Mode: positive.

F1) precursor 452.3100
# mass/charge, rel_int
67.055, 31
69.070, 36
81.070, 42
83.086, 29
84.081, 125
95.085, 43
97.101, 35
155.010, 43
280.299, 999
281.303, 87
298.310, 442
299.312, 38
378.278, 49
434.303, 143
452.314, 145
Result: Fragments with one fitting formula: 84.081 C5H10N+. Ranked ion formulas (unconfirmed): C24H42N3O5+ 0.33. tR 6.7 min.

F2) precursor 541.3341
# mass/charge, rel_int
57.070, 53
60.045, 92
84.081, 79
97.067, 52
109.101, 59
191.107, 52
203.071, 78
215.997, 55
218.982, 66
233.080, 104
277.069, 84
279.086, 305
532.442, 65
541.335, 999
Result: Fragments with one fitting formula: 109.101 C8H13+, 84.081 C5H10N+, 60.045 C2H6NO+, 57.070 C4H9+. Possible markers: 84.081 (lysine or pipecolate immonium). tR 6.8 min.

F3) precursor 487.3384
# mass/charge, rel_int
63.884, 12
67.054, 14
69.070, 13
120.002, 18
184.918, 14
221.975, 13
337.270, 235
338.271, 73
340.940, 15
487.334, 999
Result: Fragments with one fitting formula: 69.070 C5H9+, 67.054 C5H7+. tR 6.8 min.

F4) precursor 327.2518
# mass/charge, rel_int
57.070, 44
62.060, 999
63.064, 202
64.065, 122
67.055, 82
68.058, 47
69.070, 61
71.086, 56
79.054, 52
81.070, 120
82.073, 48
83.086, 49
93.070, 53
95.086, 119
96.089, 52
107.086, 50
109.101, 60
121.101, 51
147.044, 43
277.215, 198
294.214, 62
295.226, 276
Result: Ion C19H35O4+, likely [M+H]+ of C19H34O4; structure open. Much of the strong signal is not assigned to this ion. tR 6.9 min.

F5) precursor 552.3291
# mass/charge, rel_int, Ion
60.045, 49, C2H6NO+
67.055, 56, C5H7+
69.070, 70, C5H9+
81.070, 91, C6H9+
88.039, 728, C3H6NO2+
95.085, 111, C7H11+
97.101, 68, C7H13+
98.984, 220, H4O4P+
106.050, 398, C3H8NO3+
109.101, 96, C8H13+
121.102, 91, C9H13+
155.010, 477, C3H8O5P+
184.073, 263, C5H15NO4P+
367.321, 999, C23H43O3+
368.321, 82, 
380.324, 66, 
454.371, 56, 
Result: A weak lead: LPS 20:1, C26H50NO9P, [M+H]+. Confidence 0.58. tR 6.9 min.

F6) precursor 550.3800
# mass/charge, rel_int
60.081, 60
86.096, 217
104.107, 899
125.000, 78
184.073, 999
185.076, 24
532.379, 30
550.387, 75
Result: Fragments with one fitting formula: 104.107 C5H14NO+, 86.096 C5H12N+, 60.081 C3H10N+. Possible markers: 104.107 (choline). tR 7.0 min.

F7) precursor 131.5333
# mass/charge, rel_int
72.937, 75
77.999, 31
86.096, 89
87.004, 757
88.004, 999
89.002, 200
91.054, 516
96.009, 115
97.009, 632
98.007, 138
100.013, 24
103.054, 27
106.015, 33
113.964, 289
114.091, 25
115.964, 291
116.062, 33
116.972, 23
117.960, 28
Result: Unassigned. tR 7.0 min.

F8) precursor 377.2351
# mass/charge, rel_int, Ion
55.018, 57, C3H3O+
57.070, 282, C4H9+
71.086, 233, C5H11+
73.029, 319, C3H5O2+
77.006, 62, C2H5OS+
85.101, 151, C6H13+
87.044, 126, C4H7O2+
105.000, 573, C3H5O2S+
119.016, 999, C4H7O2S+
123.011, 24, 
137.027, 50, C4H9O3S+
191.037, 92, C7H11O4S+
Result: Ion C19H37O5S+, likely [M+H]+ of C19H36O5S; structure open. Confidence 0.89. tR 7.1 min.

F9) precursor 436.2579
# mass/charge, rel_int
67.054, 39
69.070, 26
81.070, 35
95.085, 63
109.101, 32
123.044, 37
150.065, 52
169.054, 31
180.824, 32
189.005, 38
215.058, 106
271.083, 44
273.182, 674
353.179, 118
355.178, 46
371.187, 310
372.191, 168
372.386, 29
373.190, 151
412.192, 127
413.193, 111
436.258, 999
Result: Fragments with one fitting formula: 123.044 C7H7O2+, 95.085 C7H11+, 81.070 C6H9+, 67.054 C5H7+. tR 7.2 min.

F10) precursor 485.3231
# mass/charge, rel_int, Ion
50.025, 36, 
72.002, 40, 
155.011, 49, 
187.036, 963, C9H8NaO3+
188.039, 51, 
221.051, 45, 
321.277, 999, C19H38NaO2+
322.279, 89, 
406.326, 45, 
420.403, 56, 
485.324, 501, precursor
Result: Best ion formula, uncertain: C28H46NaO5+. Confidence 0.63. tR 7.2 min.

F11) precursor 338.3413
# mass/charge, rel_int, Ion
55.055, 135, C4H7+
57.070, 422, C4H9+
69.070, 708, C5H9+
71.086, 448, C5H11+
81.070, 515, C6H9+
83.086, 750, C6H11+
85.101, 298, C6H13+
95.085, 601, C7H11+
97.065, 129, C6H9O+
97.101, 650, C7H13+
100.076, 105, C5H10NO+
107.085, 271, C8H11+
109.101, 365, C8H13+
111.080, 108, C7H11O+
111.117, 290, C8H15+
114.091, 109, C6H12NO+
121.101, 349, C9H13+
135.117, 142, C10H15+
149.132, 237, C11H17+
303.305, 305, C22H39+ loss of H2O + NH3
321.315, 245, C22H41O+ loss of NH3
338.341, 999, precursor
Result: Ion C22H44NO+, likely [M+H]+ of C22H43NO; structure open. Confidence 0.93. tR 7.7 min.

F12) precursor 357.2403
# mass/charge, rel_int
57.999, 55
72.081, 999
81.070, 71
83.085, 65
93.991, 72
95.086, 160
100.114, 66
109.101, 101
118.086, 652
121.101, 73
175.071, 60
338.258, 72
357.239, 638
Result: Composition C21H34NaO3+; not identified further. Another ion of the same compound would help confirm this. Much of the strong signal is not assigned to this ion. tR 7.9 min.

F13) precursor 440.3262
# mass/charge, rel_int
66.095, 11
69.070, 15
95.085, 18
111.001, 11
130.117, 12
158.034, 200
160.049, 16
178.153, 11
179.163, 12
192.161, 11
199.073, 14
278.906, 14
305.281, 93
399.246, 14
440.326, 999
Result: Fragments with one fitting formula: 95.085 C7H11+, 69.070 C5H9+. tR 8.2 min.

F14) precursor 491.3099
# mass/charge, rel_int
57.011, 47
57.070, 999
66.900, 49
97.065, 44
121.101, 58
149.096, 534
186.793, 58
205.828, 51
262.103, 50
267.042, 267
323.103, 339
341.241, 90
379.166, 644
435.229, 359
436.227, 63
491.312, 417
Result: Fragments with one fitting formula: 149.096 C10H13O+, 121.101 C9H13+, 57.070 C4H9+. tR 8.3 min.

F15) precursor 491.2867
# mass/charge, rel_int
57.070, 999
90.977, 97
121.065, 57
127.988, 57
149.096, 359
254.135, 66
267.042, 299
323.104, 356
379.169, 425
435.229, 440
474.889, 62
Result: Fragments with one fitting formula: 149.096 C10H13O+, 121.065 C8H9O+, 57.070 C4H9+. tR 8.3 min.

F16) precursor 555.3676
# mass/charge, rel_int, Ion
60.045, 46, 
69.070, 36, 
93.070, 44, C7H9+
95.085, 155, C7H11+
109.101, 158, C8H13+
122.896, 39, 
123.117, 50, C9H15+
151.074, 37, 
152.128, 38, 
175.148, 43, C13H19+
197.081, 999, C10H13O4+
198.084, 50, 
237.111, 68, 
549.553, 46, 
Result: Best ion formula, uncertain: C34H51O6+. Confidence 0.66. tR 8.6 min.

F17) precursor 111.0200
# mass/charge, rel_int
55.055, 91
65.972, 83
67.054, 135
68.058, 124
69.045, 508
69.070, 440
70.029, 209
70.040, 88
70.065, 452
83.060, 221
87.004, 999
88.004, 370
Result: No confident match or formula. tR 9.3 min.

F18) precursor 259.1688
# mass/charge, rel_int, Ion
57.070, 113, C4H9+
75.016, 58, 
203.106, 420, C13H15O2+ loss of C4H8
259.169, 999, precursor
Result: Ion C17H23O2+, likely [M+H]+ of C17H22O2; structure open. Confidence 0.77. tR 9.8 min.

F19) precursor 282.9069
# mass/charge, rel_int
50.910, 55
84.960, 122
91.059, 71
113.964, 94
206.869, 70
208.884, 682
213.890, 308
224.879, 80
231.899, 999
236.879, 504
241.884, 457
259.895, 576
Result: Reads as inorganic or metal-containing ion. Confidence 0.80. tR 12.0 min.

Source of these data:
Species: Homo sapiens
MS platform: Q Exactive
Preparation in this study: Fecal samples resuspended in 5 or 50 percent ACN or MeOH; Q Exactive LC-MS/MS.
Material: feces
Extract: 50% acetonitrile
Project: Fecal characterization test dataset
